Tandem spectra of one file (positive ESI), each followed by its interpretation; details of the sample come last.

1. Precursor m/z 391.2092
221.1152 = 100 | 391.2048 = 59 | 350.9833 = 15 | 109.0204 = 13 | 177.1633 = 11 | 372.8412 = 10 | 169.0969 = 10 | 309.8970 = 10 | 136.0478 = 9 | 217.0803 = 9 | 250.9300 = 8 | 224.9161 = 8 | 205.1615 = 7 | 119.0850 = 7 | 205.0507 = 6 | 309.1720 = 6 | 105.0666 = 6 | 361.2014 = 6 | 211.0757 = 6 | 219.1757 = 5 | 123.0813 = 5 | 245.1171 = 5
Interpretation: Small ions: 169.0969 C8H13N2O2+, 119.0850 C9H11+.

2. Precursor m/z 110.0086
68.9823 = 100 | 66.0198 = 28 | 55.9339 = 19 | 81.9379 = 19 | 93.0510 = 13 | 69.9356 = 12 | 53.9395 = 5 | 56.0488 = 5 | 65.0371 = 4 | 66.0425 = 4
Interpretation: Reads as inorganic or metal-containing ion. (p = 0.80).

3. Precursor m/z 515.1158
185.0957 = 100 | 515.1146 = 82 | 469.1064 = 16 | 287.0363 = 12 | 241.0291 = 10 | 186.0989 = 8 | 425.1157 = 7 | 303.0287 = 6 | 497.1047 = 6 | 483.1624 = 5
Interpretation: Unassigned.

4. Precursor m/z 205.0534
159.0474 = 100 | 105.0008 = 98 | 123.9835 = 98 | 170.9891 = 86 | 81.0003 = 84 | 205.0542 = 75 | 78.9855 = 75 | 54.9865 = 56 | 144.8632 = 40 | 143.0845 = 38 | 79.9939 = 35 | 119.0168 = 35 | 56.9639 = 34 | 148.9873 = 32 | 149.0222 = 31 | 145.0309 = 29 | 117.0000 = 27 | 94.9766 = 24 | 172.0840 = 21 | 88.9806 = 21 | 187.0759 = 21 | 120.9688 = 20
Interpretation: Losses from the precursor: CH2O2 to 159.0474, C2H4O2 to 145.0309.

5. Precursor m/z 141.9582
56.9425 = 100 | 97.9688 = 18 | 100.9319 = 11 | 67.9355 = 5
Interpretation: Reads as inorganic or metal-containing ion. (p = 0.80).

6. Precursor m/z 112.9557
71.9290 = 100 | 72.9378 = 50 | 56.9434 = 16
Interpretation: Reads as inorganic or metal-containing ion. (p = 0.80).

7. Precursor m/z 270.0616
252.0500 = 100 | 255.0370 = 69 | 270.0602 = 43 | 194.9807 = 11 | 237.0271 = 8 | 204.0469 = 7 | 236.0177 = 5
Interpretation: Tentative composition C12H16NO2S2+. (p = 0.73).
Fragment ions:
- 194.9807 = C8H5NOS2+•
- 204.0469 = C11H10NOS+ loss of CH6OS
- 252.0500 = C12H14NOS2+ loss of H2O
- 255.0370 = C11H13NO2S2+•
- 270.0602 = C12H16NO2S2+ precursor

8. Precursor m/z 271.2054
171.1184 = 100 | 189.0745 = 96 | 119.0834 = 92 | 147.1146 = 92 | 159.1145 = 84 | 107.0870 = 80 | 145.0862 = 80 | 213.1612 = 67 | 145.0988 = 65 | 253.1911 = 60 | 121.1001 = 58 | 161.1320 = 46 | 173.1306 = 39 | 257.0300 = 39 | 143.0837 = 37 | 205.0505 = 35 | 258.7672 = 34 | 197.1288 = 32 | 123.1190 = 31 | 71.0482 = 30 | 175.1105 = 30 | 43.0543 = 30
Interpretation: Composition C19H27O+; not identified further. Much of the strong signal is not assigned to this ion.

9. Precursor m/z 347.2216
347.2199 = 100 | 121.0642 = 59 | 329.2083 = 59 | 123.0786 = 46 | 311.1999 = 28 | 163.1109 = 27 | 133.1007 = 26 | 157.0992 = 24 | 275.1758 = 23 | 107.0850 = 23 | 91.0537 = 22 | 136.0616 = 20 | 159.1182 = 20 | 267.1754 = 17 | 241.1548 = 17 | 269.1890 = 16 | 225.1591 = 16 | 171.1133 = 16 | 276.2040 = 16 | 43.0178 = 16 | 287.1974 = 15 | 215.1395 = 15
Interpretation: Composition C21H31O4+; not identified further.

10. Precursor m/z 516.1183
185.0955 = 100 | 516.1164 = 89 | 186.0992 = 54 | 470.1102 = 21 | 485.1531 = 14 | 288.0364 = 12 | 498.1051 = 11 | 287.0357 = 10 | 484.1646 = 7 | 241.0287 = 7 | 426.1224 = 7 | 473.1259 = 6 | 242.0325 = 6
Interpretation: Unassigned.

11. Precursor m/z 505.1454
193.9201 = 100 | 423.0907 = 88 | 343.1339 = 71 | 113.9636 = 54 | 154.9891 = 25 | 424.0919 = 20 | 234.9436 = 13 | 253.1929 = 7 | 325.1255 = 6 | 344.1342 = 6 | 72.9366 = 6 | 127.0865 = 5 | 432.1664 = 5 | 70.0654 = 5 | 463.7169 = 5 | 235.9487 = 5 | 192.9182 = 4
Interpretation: Small ions: 127.0865 C6H11N2O+, 70.0654 C4H8N+.

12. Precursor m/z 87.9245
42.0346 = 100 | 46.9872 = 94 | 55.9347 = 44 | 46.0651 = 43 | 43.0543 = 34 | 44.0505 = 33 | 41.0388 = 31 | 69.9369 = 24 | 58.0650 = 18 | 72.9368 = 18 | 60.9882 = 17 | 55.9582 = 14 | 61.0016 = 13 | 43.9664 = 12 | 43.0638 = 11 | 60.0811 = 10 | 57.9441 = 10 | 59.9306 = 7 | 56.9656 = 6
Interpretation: Not annotated.

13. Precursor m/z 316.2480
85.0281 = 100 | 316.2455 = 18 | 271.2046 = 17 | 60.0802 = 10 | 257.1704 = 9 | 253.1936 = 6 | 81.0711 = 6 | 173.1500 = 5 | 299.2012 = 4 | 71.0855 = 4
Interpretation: Tentative composition C17H34NO4+. This spectrum alone may not be enough to confirm it. (p = 0.63).
Fragment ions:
- 60.0802 = C3H10N+
- 71.0855 = C5H11+
- 85.0281 = C4H5O2+
- 316.2455 = C17H34NO4+ precursor

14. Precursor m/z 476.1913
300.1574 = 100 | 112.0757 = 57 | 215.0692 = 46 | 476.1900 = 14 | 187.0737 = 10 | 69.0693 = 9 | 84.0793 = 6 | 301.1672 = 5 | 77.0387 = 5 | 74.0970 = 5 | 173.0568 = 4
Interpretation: C24H30NO9+; most likely C24H29NO9 as [M+H]+. No structure assigned. (p = 0.83).
Fragment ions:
- 69.0693 = C5H9+
- 74.0970 = C4H12N+
- 77.0387 = C6H5+
- 112.0757 = C6H10NO+
- 215.0692 = C13H11O3+
- 300.1574 = C18H22NO3+
- 476.1900 = C24H30NO9+ precursor

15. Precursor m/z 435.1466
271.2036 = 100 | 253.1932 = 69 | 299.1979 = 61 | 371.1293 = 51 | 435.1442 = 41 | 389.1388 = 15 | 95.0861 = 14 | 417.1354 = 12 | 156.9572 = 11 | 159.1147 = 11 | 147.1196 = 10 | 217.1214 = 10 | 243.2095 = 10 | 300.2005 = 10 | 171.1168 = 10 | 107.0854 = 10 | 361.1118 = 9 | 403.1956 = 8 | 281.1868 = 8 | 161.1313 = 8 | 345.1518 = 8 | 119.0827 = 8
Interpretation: Losses from the precursor: H2O to 417.1354, CH2O2 + H2O to 371.1293. Small ions: 171.1168 C13H15+, 107.0854 C8H11+.

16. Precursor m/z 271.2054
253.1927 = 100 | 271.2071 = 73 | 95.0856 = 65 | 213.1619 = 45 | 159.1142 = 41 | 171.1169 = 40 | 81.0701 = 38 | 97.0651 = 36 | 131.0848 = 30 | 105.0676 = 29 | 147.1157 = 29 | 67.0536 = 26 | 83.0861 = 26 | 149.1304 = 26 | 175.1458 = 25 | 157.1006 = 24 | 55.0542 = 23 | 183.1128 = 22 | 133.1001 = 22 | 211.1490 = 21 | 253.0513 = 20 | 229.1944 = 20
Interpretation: Losses from the precursor: C2H2O to 229.1944. Small ions: 171.1169 C13H15+, 157.1006 C12H13+, 131.0848 C10H11+, 97.0651 C6H9O+, 95.0856 C7H11+, 81.0701 C6H9+, 67.0536 C5H7+, 55.0542 C4H7+.

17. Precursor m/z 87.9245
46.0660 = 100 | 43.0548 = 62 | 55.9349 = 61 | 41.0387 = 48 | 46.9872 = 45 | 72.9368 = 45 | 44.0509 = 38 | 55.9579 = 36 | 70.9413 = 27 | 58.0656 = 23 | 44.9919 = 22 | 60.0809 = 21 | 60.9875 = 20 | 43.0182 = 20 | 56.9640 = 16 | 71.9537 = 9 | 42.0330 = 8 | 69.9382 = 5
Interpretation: No annotation.

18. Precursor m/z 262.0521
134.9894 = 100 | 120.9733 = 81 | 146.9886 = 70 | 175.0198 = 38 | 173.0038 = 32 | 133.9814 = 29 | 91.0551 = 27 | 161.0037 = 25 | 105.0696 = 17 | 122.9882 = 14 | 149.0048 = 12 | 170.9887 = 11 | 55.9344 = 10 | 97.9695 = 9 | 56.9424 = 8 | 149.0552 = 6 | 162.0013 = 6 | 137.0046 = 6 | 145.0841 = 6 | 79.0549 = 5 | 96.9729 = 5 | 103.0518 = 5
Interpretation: Probably not a sample metabolite as such: iron adduct ion, FeC12H16NO2+. (p = 0.82).

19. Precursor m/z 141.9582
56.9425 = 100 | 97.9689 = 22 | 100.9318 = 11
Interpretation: Reads as inorganic or metal-containing ion. (p = 0.80).

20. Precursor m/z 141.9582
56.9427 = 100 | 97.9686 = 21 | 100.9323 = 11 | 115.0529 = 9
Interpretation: Reads as inorganic or metal-containing ion. (p = 0.80).

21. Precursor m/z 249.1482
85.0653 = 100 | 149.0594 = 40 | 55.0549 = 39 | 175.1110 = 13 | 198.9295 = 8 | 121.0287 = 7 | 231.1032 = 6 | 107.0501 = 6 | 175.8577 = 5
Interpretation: Tentatively 1-(4-ethoxyphenyl)-2-(1-methoxycyclobutyl)ethanone, CCOc1ccc(C(=O)CC2(OC)CCC2)cc1 (C15H20O3, [M+H]+). (p = 0.67).
Ranked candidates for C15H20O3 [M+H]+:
- 1-(4-ethoxyphenyl)-2-(1-methoxycyclobutyl)ethanone, CCOc1ccc(C(=O)CC2(OC)CCC2)cc1, p=67%
- other, p=33%
Fragment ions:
- 55.0549 = C4H7+
- 85.0653 = C5H9O+
- 121.0287 = C7H5O2+
- 149.0594 = C9H9O2+
- 175.1110 = C12H15O+ loss of C3H6O2

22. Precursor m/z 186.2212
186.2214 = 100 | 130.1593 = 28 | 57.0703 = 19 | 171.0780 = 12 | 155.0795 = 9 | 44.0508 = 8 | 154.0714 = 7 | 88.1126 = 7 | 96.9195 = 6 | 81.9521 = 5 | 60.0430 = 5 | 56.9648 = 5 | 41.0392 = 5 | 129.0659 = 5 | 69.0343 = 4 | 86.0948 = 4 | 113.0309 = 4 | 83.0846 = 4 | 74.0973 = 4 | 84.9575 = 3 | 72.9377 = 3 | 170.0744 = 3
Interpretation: Composition C12H28N+; not identified further.

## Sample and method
Organism: Homo sapiens
Acquired on: 6545 Q-TOF LC/MS
Dataset: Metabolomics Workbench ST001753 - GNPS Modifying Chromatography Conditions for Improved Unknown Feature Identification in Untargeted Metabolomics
Tags: GNPS
